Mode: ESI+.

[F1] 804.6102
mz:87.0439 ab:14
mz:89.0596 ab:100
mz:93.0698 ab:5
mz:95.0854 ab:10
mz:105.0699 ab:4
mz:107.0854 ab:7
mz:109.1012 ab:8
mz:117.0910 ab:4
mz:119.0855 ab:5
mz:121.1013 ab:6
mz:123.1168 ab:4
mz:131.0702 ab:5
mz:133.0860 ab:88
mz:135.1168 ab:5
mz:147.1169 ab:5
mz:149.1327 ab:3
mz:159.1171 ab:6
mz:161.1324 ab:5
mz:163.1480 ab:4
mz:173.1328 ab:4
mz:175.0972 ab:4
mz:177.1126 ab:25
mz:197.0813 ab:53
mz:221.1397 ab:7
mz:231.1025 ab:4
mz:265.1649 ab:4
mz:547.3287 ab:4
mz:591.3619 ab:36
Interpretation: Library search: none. No confident formula. By mass alone: 161.1324 C12H17+, 159.1171 C12H15+, 135.1168 C10H15+, 133.0860 C6H13O3+, 131.0702 C6H11O3+, 121.1013 C9H13+, 119.0855 C9H11+, 109.1012 C8H13+, 107.0854 C8H11+, 95.0854 C7H11+, 89.0596 C4H9O2+, 87.0439 C4H7O2+. Possible markers: 133.0860 (polyethylene glycol unit), 89.0596 (polyethylene glycol unit). Eluted at 738 s.

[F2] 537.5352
mz:281.2956 ab:32 <C18H37N2+>
mz:282.2794 ab:100 <C18H36NO+>
mz:299.3061 ab:33 <C18H39N2O+>
mz:537.5342 ab:5 <precursor>
Interpretation: Likely N-[2-(hexadecanoylamino)ethyl]hexadecanamide, CCCCCCCCCCCCCCCC(=O)NCCNC(=O)CCCCCCCCCCCCCCC or a close isomer (C34H68N2O2, [M+H]+). Likely class: Fatty Acyls. Eluted at 738 s.
Ranked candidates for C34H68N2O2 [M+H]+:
N-[2-(hexadecanoylamino)ethyl]hexadecanamide, CCCCCCCCCCCCCCCC(=O)NCCNC(=O)CCCCCCCCCCCCCCC, p=0.73
2-hexyl-N-[2-(2-hexyldecanoylamino)ethyl]decanamide, CCCCCCCCC(CCCCCC)C(=O)NCCNC(=O)C(CCCCCC)CCCCCCCC, p=0.04
none of these, p=0.23

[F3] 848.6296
mz:89.0596 ab:100 <C4H9O2+>
mz:97.0649 ab:9 <C6H9O+>
mz:99.0805 ab:7 <C6H11O+>
mz:101.0962 ab:6 <C6H13O+>
mz:115.0753 ab:27 <C6H11O2+>
mz:117.0910 ab:76 <C6H13O2+>
mz:131.0700 ab:8 <C6H11O3+>
mz:133.0860 ab:86 <C6H13O3+>
mz:136.1433 ab:3
mz:175.0974 ab:5 <C8H15O4+>
mz:175.1332 ab:43 <C9H19O3+>
mz:177.1123 ab:20 <C8H17O4+>
mz:219.1242 ab:4
mz:221.1391 ab:9 <C10H21O5+>
mz:229.2482 ab:4
mz:233.1754 ab:30 <C12H25O4+>
mz:283.1796 ab:4
mz:291.2177 ab:11 <C15H31O5+>
mz:635.3865 ab:27 <C28H59O15+>
Interpretation: Tentative composition C42H90NO15+. Eluted at 739 s.
Ranked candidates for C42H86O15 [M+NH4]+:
CC(O)COC(C)COC(C)COC(C)COC(C)COC(C)COC(C)COC(C)COC(C)COC(C)COC(C)COC(C)COC(C)COC(C)CO, p=0.18
OCCCOCCCOCCCOCCCOCCCOCCCOCCCOCCCOCCCOCCCOCCCOCCCOCCCOCCCO, p=0.03
none of these, p=0.79

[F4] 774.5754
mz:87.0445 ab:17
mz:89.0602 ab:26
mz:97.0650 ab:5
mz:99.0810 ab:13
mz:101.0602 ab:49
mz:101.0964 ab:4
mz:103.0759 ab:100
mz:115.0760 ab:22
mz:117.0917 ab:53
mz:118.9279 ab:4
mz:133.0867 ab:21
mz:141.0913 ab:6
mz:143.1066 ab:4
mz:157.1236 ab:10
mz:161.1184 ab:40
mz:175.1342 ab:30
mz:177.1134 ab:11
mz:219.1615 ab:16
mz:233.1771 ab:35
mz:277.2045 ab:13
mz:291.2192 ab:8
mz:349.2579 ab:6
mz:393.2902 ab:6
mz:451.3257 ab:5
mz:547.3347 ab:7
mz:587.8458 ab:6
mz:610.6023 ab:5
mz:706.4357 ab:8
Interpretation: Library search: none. No confident formula. By mass alone: 141.0913 C8H13O2+, 117.0917 C6H13O2+, 115.0760 C6H11O2+, 103.0759 C5H11O2+, 101.0602 C5H9O2+, 99.0810 C6H11O+, 89.0602 C4H9O2+, 87.0445 C4H7O2+. Possible markers: 89.0602 (polyethylene glycol unit). Eluted at 743 s.

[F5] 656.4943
mz:81.0696 ab:28 <C6H9+>
mz:87.0438 ab:15 <C4H7O2+>
mz:87.0804 ab:3
mz:89.0594 ab:17 <C4H9O2+>
mz:97.0645 ab:24 <C6H9O+>
mz:99.0802 ab:58 <C6H11O+>
mz:101.0959 ab:16 <C6H13O+>
mz:102.0673 ab:3
mz:115.0752 ab:90 <C6H11O2+>
mz:117.0908 ab:57 <C6H13O2+>
mz:133.0858 ab:14 <C6H13O3+>
mz:157.1223 ab:100 <C9H17O2+>
mz:158.1256 ab:4
mz:159.1380 ab:6 <C9H19O2+>
mz:175.1330 ab:29 <C9H19O3+>
mz:177.1122 ab:4 <C8H17O4+>
mz:215.1645 ab:9 <C12H23O3+>
mz:233.1754 ab:34 <C12H25O4+>
mz:291.2182 ab:8
mz:349.2595 ab:6 <C18H37O6+>
mz:407.3044 ab:5
Interpretation: Likely formula C33H66O11 ([M+NH4]+, ion C33H70NO11+). Likely class: Organooxygen compounds. Eluted at 744 s.
Ranked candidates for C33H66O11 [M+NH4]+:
C=CCOCC(C)OCC(C)OCC(C)OCC(C)OCC(C)OCC(C)OCC(C)OCC(C)OCC(C)OCC(C)O (in silico), p=0.15
C=CCOC(C)COC(C)COC(C)COC(C)COC(C)COC(C)COC(C)COC(C)COC(C)COC(C)CO (in silico), p=0.05
none of these, p=0.80

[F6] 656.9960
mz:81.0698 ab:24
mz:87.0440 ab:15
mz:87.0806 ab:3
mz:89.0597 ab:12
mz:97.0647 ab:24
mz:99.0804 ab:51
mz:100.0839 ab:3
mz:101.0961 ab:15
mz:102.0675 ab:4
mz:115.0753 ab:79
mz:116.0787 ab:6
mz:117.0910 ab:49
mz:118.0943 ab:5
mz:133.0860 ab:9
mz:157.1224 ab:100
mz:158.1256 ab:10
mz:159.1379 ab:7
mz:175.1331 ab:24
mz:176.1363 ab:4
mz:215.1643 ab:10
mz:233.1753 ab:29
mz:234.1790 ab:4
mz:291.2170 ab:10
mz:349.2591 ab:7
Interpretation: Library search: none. No confident formula. By mass alone: 159.1379 C9H19O2+, 157.1224 C9H17O2+, 133.0860 C6H13O3+, 117.0910 C6H13O2+, 115.0753 C6H11O2+, 101.0961 C6H13O+, 99.0804 C6H11O+, 97.0647 C6H9O+, 89.0597 C4H9O2+, 87.0440 C4H7O2+, 81.0698 C6H9+. Eluted at 744 s.

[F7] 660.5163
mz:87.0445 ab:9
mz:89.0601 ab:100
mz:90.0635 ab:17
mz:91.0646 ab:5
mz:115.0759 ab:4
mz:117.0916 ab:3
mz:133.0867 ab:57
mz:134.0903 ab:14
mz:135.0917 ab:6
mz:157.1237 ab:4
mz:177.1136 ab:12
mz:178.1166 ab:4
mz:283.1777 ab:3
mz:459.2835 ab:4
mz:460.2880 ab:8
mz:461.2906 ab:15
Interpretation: Tentative composition C33H72NO11+. What was isolated is the M+2 isotope of that ion. Eluted at 745 s.

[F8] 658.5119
mz:87.0439 ab:8 <C4H7O2+>
mz:89.0596 ab:100 <C4H9O2+>
mz:133.0859 ab:66 <C6H13O3+>
mz:157.1224 ab:3
mz:177.1122 ab:14 <C8H17O4+>
mz:221.1385 ab:4
mz:459.2801 ab:29 <C20H43O11+>
mz:658.5092 ab:3 <precursor>
Interpretation: Likely formula C33H68O11 ([M+NH4]+, ion C33H72NO11+). Likely class: Organooxygen compounds. Eluted at 746 s.
Ranked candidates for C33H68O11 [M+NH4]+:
C13-Alcohol-10-ethoxylate, CCCCCCCCCCCCCOCCOCCOCCOCCOCCOCCOCCOCCOCCOCCO, p=0.23
CCCCCCCCCCCC(C)OCCOCCOCCOCCOCCOCCOCCOCCOCCOCCO, p=0.20
CC(C)CCCCCCCCCCOCCOCCOCCOCCOCCOCCOCCOCCOCCOCCO, p=0.05
none of these, p=0.52

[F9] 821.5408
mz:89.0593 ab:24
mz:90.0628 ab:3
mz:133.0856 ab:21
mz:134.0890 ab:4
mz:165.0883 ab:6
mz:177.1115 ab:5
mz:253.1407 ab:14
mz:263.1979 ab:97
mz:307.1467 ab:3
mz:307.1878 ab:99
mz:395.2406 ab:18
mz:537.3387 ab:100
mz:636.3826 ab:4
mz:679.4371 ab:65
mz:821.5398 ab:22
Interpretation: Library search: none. No confident formula. By mass alone: 133.0856 C6H13O3+, 89.0593 C4H9O2+. Possible markers: 133.0856 (polyethylene glycol unit), 89.0593 (polyethylene glycol unit). Eluted at 747 s.

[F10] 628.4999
mz:81.0695 ab:5 <C6H9+>
mz:87.0437 ab:49 <C4H7O2+>
mz:88.0472 ab:4
mz:89.0594 ab:100 <C4H9O2+>
mz:97.0644 ab:10 <C6H9O+>
mz:99.0801 ab:17 <C6H11O+>
mz:101.0957 ab:5 <C6H13O+>
mz:108.0853 ab:4
mz:115.0751 ab:25 <C6H11O2+>
mz:116.0783 ab:3
mz:117.0907 ab:27 <C6H13O2+>
mz:133.0856 ab:71 <C6H13O3+>
mz:157.1218 ab:7 <C9H17O2+>
mz:175.1329 ab:11 <C9H19O3+>
mz:176.1359 ab:3
mz:177.1119 ab:13 <C8H17O4+>
mz:221.1382 ab:4 <C10H21O5+>
mz:233.1748 ab:10 <C12H25O4+>
mz:234.1778 ab:4
mz:327.2023 ab:4 <C14H31O8+>
mz:415.2547 ab:37 <C18H39O10+>
Interpretation: Tentatively CCCCCCCCCCCCCCOCCOCCOCCOCCOCCOCCOCCOCCOCCO or a related isomer (C32H66O10, [M+NH4]+). Likely class: Organooxygen compounds. Eluted at 749 s.
Ranked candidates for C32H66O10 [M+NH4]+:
CCCCCCCCCCCCCCOCCOCCOCCOCCOCCOCCOCCOCCOCCO, p=0.59
none of these, p=0.41

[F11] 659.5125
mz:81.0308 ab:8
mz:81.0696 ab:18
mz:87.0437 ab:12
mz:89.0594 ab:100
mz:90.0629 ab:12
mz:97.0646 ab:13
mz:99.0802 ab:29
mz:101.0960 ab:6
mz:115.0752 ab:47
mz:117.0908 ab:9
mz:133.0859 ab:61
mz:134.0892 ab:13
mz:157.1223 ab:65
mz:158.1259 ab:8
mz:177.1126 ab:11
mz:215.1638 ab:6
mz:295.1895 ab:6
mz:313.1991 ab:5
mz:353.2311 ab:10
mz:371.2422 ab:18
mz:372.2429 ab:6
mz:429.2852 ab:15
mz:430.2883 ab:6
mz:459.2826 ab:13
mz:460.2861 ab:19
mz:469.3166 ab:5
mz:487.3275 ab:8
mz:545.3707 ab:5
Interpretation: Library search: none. Tentative formulas, best first: C37H71O9+ (score 0.17, explains 77%). By mass alone: 157.1223 C9H17O2+, 133.0859 C6H13O3+, 117.0908 C6H13O2+, 115.0752 C6H11O2+, 101.0960 C6H13O+, 99.0802 C6H11O+, 97.0646 C6H9O+, 89.0594 C4H9O2+, 87.0437 C4H7O2+, 81.0696 C6H9+. Possible markers: 133.0859 (polyethylene glycol unit), 89.0594 (polyethylene glycol unit). Eluted at 749 s.

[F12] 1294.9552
mz:115.0753 ab:64 <C6H11O2+>
mz:116.0788 ab:6
mz:117.0909 ab:14 <C6H13O2+>
mz:157.1223 ab:100 <C9H17O2+>
mz:158.1257 ab:17
mz:159.1379 ab:4
mz:175.1329 ab:10 <C9H19O3+>
mz:215.1645 ab:9 <C12H23O3+>
mz:233.1748 ab:10 <C12H25O4+>
mz:291.2160 ab:5 <C15H31O5+>
mz:374.2902 ab:4
mz:587.5439 ab:7
mz:690.1552 ab:3
mz:1173.8182 ab:4
Interpretation: Tentative composition C66H136NO22+. This ion alone may not settle the call. Eluted at 752 s.

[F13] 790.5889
mz:87.0440 ab:15 <C4H7O2+>
mz:89.0596 ab:100 <C4H9O2+>
mz:95.0856 ab:3
mz:117.0912 ab:5 <C6H13O2+>
mz:131.0703 ab:5 <C6H11O3+>
mz:133.0860 ab:85 <C6H13O3+>
mz:175.0969 ab:5 <C8H15O4+>
mz:177.1126 ab:21 <C8H17O4+>
mz:187.0761 ab:3
mz:221.1393 ab:6 <C10H21O5+>
mz:265.1649 ab:3
mz:283.1765 ab:4
mz:591.3620 ab:30
Interpretation: Likely formula C39H80O14 ([M+NH4]+, ion C39H84NO14+). Likely class: Organooxygen compounds. Eluted at 753 s.
Ranked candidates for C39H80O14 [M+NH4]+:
CCCCCCCCCCCCCOCCOCCOCCOCCOCCOCCOCCOCCOCCOCCOCCOCCOCCO, p=0.30
CCCCCCCCCCCC(C)OCCOCCOCCOCCOCCOCCOCCOCCOCCOCCOCCOCCOCCO (in silico), p=0.04
CC(C)CCCCCCCCCCOCCOCCOCCOCCOCCOCCOCCOCCOCCOCCOCCOCCOCCO, p=0.04
none of these, p=0.62

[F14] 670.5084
mz:79.0540 ab:4
mz:80.0542 ab:5
mz:81.0696 ab:26 <C6H9+>
mz:85.0648 ab:3
mz:87.0438 ab:20 <C4H7O2+>
mz:89.0594 ab:25 <C4H9O2+>
mz:97.0647 ab:25 <C6H9O+>
mz:99.0802 ab:53 <C6H11O+>
mz:101.0600 ab:3
mz:101.0959 ab:11 <C6H13O+>
mz:102.0671 ab:7
mz:115.0752 ab:79 <C6H11O2+>
mz:116.0784 ab:5
mz:117.0909 ab:44 <C6H13O2+>
mz:133.0859 ab:14 <C6H13O3+>
mz:157.1223 ab:100 <C9H17O2+>
mz:158.1260 ab:5
mz:159.1373 ab:4
mz:175.1332 ab:19 <C9H19O3+>
mz:177.1111 ab:4
mz:215.1646 ab:8 <C12H23O3+>
mz:233.1753 ab:24 <C12H25O4+>
mz:234.1802 ab:3
mz:284.3294 ab:4
mz:291.2173 ab:7 <C15H31O5+>
mz:447.2918 ab:4
mz:505.3347 ab:4
mz:563.3779 ab:7
Interpretation: Tentative composition C34H72NO11+. This ion alone may not settle the call. Eluted at 753 s.

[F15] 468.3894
mz:89.0596 ab:100
mz:133.0858 ab:56
mz:177.1122 ab:12
mz:195.1226 ab:6 <C8H19O5+>
mz:239.1489 ab:5 <C10H23O6+>
mz:283.1755 ab:56 <C12H27O7+>
Interpretation: Likely formula C24H50O7 ([M+NH4]+, ion C24H54NO7+). Eluted at 755 s.
Ranked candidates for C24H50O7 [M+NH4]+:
Hexaethylene glycol monododecyl ether, CCCCCCCCCCCCOCCOCCOCCOCCOCCOCCO, p=0.38
CCCCCCCCCCC(C)OCCOCCOCCOCCOCCOCCO (in silico), p=0.05
none of these, p=0.57

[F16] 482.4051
mz:89.0597 ab:100
mz:133.0860 ab:56
mz:177.1123 ab:13
mz:195.1227 ab:5 <C8H19O5+>
mz:239.1491 ab:5 <C10H23O6+>
mz:283.1755 ab:61 <C12H27O7+>
Interpretation: Likely formula C25H52O7 ([M+NH4]+, ion C25H56NO7+). Eluted at 755 s.
Ranked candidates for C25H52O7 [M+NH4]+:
CCCCCCCCCCCCCOCCOCCOCCOCCOCCOCCO, p=0.27
CCCCCCCCCCCC(C)OCCOCCOCCOCCOCCOCCO (in silico), p=0.08
none of these, p=0.65

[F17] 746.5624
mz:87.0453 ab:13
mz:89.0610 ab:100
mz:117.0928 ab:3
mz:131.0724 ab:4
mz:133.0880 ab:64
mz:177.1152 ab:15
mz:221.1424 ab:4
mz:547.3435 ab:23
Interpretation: Tentative composition C37H80NO13+. Eluted at 756 s.

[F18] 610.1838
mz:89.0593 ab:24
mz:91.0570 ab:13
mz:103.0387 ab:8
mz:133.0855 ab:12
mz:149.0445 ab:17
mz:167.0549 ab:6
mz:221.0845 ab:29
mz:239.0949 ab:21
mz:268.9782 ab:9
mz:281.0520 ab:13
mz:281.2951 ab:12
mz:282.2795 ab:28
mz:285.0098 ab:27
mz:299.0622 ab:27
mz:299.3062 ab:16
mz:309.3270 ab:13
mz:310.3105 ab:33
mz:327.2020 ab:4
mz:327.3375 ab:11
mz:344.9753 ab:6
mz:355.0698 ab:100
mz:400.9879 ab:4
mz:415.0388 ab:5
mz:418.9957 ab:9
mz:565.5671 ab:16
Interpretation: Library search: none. No confident formula. By mass alone: 149.0445 C5H9O5+, 103.0387 C4H7O3+, 89.0593 C4H9O2+. Possible markers: 89.0593 (polyethylene glycol unit). Eluted at 757 s.

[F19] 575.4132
mz:87.0442 ab:3
mz:89.0596 ab:55 <C4H9O2+>
mz:133.0858 ab:30 <C6H13O3+>
mz:151.0965 ab:4 <C6H15O4+>
mz:177.1123 ab:6 <C8H17O4+>
mz:195.1227 ab:100 <C8H19O5+>
Interpretation: Likely formula C29H60O9 ([M+Na]+, ion C29H60NaO9+). Likely class: Organooxygen compounds. This ion alone may not settle the call. Eluted at 757 s.

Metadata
Species: Escherichia coli
Mass spectrometer: Orbitrap ID-X
Preparation in this study: Culture extracts made by butanol extraction, XAD resin adsorption or methanol pellet extraction; non-targeted LC-MS/MS on an Orbitrap ID-X.
Sample: medium: LB; method: Orbitrap ID-X LC-MS/MS; extract: XAD resin
Project: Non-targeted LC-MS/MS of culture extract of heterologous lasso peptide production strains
